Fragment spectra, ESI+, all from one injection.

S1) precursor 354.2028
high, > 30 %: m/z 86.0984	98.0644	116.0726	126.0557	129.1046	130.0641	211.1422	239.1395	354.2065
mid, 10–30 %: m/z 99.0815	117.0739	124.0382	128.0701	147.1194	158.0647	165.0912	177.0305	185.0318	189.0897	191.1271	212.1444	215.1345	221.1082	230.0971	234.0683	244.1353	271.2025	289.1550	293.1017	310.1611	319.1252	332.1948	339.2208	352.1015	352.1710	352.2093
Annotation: Best ion formula, uncertain: C17H28N3O5+. A better scan would help confirm this. It comes off at 3.0 min.

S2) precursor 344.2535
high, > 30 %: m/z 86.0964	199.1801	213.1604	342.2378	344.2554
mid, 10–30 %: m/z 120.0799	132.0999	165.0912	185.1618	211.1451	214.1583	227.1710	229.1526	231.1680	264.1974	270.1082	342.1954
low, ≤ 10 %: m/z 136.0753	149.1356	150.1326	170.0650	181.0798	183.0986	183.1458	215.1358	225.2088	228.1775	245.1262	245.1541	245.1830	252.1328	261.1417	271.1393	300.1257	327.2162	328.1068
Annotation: C17H34N3O4+; most likely C17H33N3O4 as [M+H]+. No structure assigned. A better scan would help confirm this. Estimated probability 0.73. It comes off at 3.0 min.
Peak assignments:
  344.2554 precursor
  264.1974 C16H26NO2+
  213.1604 C11H21N2O2+
  211.1451 C11H19N2O2+
  199.1801 C11H23N2O+
  165.0912 C10H13O2+
  136.0753 C8H10NO+
  86.0964 C5H12N+
Candidates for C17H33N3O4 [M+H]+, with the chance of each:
  Val-Ile-Ile, CCC(C)C(NC(=O)C(NC(=O)C(N)C(C)C)C(C)CC)C(=O)O 0.25
  Val-Ile-Leu, CCC(C)C(NC(=O)C(N)C(C)C)C(=O)NC(CC(C)C)C(=O)O 0.05
  Ile-Val-Ile, CCC(C)C(N)C(=O)NC(C(=O)NC(C(=O)O)C(C)CC)C(C)C 0.03
  Ile-Val-Leu, CCC(C)C(N)C(=O)NC(C(=O)NC(CC(C)C)C(=O)O)C(C)C 0.03
  Leu-Val-Ile, CCC(C)C(NC(=O)C(NC(=O)C(N)CC(C)C)C(C)C)C(=O)O 0.03
  none of these 0.61

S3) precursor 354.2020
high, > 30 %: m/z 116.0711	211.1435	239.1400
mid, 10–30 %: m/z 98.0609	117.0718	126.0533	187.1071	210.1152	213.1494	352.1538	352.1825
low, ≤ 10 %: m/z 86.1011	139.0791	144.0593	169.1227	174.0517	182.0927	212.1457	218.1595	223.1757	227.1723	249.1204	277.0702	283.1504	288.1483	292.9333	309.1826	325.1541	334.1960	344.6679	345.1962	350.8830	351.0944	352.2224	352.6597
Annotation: C17H28N3O5+; most likely C17H27N3O5 as [M+H]+. No structure assigned. A better scan would help confirm this. Estimated probability 0.75. It comes off at 3.0 min.
Peak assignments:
  309.1826 C16H25N2O4+
  239.1400 C12H19N2O3+
  211.1435 C11H19N2O2+
  210.1152 C14H14N2+•
  182.0927 C8H12N3O2+
  174.0517 C5H8N3O4+
  169.1227 C10H17O2+
  116.0711 C5H10NO2+
  98.0609 C5H8NO+
Candidates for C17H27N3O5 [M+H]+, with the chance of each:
  CC=C(NC(C)=O)C(=O)NC(C(=O)N1CCCC1C(=O)O)C(C)CC (in silico) 0.06
  CC=C(NC(C)=O)C(=O)NC(CC(C)C)C(=O)N1CCCC1C(=O)O (in silico) 0.04
  none of these 0.90

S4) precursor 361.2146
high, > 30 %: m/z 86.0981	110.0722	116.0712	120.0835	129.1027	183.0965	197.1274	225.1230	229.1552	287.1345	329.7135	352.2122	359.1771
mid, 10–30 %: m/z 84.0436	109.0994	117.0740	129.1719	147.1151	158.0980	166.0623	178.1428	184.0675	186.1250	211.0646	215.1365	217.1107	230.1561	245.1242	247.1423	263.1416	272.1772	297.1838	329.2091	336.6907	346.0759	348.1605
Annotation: Fragments with one fitting formula: 129.1027 C6H13N2O+, 116.0712 C5H10NO2+. It comes off at 3.0 min.

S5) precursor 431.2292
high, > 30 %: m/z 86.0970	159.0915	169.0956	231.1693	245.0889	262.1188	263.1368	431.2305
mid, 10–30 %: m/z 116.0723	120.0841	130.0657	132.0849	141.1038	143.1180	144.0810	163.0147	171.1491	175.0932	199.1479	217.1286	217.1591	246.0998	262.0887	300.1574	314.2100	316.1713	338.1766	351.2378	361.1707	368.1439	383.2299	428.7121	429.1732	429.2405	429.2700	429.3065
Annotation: C22H31N4O5+; most likely C22H30N4O5 as [M+H]+. No structure assigned. A better scan would help confirm this. Estimated probability 0.86. It comes off at 3.0 min.
Peak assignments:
  431.2305 precursor
  338.1766 C21H24NO3+
  300.1574 C13H22N3O5+
  263.1368 C9H19N4O5+
  262.1188 C13H16N3O3+
  246.0998 C13H14N2O3+•
  245.0889 C8H13N4O5+
  217.1591 C15H21O+
  199.1479 C15H19+
  171.1491 C9H19N2O+
  159.0915 C10H11N2+
  144.0810 C10H10N+
  143.1180 C7H15N2O+
  130.0657 C9H8N+
  86.0970 C5H12N+
Candidates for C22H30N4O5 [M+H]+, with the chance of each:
  CC(N)C(=O)N1CCCC1C(=O)NC(Cc1ccccc1)C(=O)N1CCCC1C(=O)O (in silico) 0.17
  none of these 0.83

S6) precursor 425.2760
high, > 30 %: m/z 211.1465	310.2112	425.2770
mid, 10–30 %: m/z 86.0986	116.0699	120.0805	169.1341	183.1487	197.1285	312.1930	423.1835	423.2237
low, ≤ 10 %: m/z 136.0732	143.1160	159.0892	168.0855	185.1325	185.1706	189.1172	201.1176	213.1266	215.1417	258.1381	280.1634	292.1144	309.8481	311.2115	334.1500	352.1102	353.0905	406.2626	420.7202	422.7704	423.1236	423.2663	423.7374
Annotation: Best ion formula, uncertain: C21H37N4O5+. A better scan would help confirm this. It comes off at 3.1 min.

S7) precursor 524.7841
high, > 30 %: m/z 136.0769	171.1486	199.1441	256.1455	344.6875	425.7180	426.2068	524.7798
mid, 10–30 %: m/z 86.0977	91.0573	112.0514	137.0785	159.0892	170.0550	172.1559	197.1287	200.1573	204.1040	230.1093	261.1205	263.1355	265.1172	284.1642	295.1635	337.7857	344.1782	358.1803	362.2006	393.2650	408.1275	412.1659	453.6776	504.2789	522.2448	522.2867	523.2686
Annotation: Fragments with one fitting formula: 172.1559 C7H18N5+, 136.0769 C8H10NO+. Often a marker: 136.0769 (tyrosine immonium); isomers are possible. It comes off at 3.1 min.

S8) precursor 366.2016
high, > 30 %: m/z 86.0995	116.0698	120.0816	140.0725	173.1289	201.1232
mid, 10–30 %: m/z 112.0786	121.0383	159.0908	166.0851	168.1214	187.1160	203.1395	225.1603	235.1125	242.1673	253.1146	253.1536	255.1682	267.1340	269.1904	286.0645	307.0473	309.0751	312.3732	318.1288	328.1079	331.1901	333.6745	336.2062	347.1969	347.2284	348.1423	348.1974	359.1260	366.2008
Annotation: Best ion formula, uncertain: C18H28N3O5+. It comes off at 3.1 min.

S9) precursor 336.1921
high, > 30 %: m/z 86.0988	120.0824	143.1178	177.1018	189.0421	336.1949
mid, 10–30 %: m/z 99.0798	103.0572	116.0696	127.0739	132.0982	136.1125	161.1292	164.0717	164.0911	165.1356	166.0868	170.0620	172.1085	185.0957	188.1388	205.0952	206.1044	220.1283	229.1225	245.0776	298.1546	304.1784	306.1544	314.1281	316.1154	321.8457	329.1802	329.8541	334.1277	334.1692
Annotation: Best ion formula, uncertain: C17H26N3O4+. It comes off at 3.1 min.

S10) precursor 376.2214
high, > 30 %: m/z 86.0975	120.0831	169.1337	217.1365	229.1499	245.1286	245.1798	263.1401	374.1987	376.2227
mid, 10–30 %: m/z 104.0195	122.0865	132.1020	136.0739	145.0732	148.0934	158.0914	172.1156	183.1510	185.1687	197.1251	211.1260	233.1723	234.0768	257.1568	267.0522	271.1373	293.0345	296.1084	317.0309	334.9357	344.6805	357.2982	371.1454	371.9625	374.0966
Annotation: Best ion formula, uncertain: C20H30N3O4+. A better scan would help confirm this. It comes off at 3.1 min.

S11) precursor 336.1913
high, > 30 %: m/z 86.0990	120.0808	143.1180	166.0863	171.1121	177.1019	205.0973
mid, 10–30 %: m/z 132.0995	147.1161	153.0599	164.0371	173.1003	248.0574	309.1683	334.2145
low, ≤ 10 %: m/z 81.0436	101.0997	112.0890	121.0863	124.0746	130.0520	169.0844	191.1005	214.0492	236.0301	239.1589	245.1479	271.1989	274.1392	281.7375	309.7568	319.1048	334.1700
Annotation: [M+H]+ of C17H25N3O4; a weak lead is Gly-Leu-Phe, CC(C)CC(NC(=O)CN)C(=O)NC(Cc1ccccc1)C(=O)O or something close to it. Estimated probability 0.52. It comes off at 3.1 min.
Peak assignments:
  309.1683 C15H23N3O4+•
  205.0973 C11H13N2O2+
  177.1019 C10H13N2O+
  166.0863 C9H12NO2+
  143.1180 C7H15N2O+
  120.0808 C8H10N+
Candidates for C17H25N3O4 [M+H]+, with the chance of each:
  Gly-Ile-Phe, CCC(C)C(NC(=O)CN)C(=O)NC(Cc1ccccc1)C(=O)O 0.22
  Gly-Leu-Phe, CC(C)CC(NC(=O)CN)C(=O)NC(Cc1ccccc1)C(=O)O 0.19
  none of these 0.59

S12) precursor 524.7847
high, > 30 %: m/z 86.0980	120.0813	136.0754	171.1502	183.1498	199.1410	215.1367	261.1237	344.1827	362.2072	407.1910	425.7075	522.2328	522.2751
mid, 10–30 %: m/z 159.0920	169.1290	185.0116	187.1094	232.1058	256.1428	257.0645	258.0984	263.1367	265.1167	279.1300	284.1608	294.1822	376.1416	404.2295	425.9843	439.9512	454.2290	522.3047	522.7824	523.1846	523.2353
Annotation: Fragments with one fitting formula: 171.1502 C9H19N2O+, 159.0920 C10H11N2+, 120.0813 C8H10N+. Often a marker: 159.0920 (tryptophan immonium), 120.0813 (phenylalanine immonium); isomers are possible. It comes off at 3.1 min.

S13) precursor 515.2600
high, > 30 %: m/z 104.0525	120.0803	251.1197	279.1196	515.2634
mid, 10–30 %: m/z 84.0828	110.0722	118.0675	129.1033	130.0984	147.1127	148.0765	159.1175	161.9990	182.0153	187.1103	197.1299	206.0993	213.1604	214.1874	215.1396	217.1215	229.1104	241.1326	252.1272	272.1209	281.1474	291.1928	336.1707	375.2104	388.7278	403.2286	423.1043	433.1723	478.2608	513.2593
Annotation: Fragments with one fitting formula: 159.1175 C12H15+, 147.1127 C6H15N2O2+, 129.1033 C6H13N2O+, 120.0803 C8H10N+. Often a marker: 120.0803 (phenylalanine immonium); isomers are possible. It comes off at 3.1 min.

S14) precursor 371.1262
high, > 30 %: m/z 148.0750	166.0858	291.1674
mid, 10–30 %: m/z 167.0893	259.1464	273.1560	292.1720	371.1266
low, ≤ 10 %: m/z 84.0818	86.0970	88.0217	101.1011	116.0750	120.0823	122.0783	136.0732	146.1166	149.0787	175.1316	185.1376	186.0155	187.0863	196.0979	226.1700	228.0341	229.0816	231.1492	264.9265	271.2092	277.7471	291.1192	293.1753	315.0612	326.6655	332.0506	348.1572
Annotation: Fragments with one fitting formula: 86.0970 C5H12N+, 84.0818 C5H10N+. It comes off at 3.1 min.

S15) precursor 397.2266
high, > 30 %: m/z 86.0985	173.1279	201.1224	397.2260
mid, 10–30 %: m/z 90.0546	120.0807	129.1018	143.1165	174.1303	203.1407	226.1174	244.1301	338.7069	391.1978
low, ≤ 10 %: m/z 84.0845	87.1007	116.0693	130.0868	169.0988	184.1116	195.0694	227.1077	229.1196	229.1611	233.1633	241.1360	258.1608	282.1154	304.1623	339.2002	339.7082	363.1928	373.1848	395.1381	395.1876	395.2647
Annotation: Fragments with one fitting formula: 120.0807 C8H10N+, 90.0546 C3H8NO2+. Often a marker: 120.0807 (phenylalanine immonium); isomers are possible. It comes off at 3.2 min.

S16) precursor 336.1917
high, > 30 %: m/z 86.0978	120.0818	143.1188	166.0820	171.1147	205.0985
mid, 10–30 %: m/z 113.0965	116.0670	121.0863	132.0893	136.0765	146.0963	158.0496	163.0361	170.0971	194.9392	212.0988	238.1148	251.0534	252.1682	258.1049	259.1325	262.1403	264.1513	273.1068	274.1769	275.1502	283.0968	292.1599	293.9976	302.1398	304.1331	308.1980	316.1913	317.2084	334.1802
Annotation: Best ion formula, uncertain: C17H26N3O4+. It comes off at 3.2 min.

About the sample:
Species: Mus musculus
MS platform: maXis
Study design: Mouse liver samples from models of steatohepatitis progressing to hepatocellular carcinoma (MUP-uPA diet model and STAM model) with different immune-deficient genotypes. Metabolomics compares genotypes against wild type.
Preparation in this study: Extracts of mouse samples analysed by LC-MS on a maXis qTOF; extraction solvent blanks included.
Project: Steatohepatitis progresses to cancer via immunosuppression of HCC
